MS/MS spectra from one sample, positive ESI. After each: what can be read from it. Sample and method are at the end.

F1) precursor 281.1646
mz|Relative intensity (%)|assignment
281.1649|100.00|C18H21N2O+ precursor
225.1023|81.64|C14H13N2O+ (C4H8 lost)
239.1178|34.94|C15H15N2O+ (C3H6 lost)
82.9450|33.33|
238.1102|24.66|C15H14N2O+•
146.0603|18.29|C9H8NO+
188.1075|15.54|C12H14NO+ (C6H7N lost)
147.0683|11.55|C9H9NO+•
226.1053|10.61|
90.9768|9.86|
80.9481|7.65|
160.1124|6.82|C11H14N+
164.9295|6.38|
189.1150|6.29|
ID: Best ion formula, uncertain: C18H21N2O+. Eluted at 4.5 min.

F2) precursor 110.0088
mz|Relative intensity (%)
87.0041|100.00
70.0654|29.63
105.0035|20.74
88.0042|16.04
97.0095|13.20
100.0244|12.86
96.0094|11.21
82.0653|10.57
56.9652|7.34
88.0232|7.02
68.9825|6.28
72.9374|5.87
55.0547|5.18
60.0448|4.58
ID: Reads as magnesium adduct ion (MgC3H4NO2+). Eluted at 4.5 min.

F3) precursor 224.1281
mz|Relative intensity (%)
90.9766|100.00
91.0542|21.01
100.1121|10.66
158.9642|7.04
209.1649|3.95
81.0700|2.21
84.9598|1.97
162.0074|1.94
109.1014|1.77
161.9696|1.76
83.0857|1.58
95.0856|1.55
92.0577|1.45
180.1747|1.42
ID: Best ion formula, uncertain: C12H18NO3+. Another ion of the same compound would help confirm this. Some main peaks are unassigned, so the spectrum may be mixed. Eluted at 4.5 min.

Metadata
Source: Mus musculus
Instrument: Q Exactive
Study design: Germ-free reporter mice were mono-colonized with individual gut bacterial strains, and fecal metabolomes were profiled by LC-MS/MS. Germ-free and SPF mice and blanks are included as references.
Material: feces
Treatment: mono-colonized with Neisseria mucosa
Dataset: Mono-Colonized GF Reporter Mice
